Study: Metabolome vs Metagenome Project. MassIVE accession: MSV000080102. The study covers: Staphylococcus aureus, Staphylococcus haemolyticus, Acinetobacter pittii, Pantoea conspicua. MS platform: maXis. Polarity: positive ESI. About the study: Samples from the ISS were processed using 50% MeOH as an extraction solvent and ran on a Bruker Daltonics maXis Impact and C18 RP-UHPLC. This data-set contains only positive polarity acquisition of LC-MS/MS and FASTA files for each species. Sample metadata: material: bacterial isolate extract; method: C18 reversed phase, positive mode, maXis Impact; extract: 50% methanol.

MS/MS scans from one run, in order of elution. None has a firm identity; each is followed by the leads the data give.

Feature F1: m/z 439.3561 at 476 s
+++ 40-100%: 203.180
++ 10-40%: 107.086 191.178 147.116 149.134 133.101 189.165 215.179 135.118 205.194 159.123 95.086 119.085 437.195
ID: Ion formula C30H47O2+; adduct and structure open.

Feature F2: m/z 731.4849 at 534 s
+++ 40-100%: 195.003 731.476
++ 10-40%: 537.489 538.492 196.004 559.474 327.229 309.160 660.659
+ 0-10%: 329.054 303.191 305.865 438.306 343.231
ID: No annotation.

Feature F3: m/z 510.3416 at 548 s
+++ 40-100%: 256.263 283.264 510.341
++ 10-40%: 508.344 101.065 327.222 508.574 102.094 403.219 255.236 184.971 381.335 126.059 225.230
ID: Tentative composition C28H48NO7+.
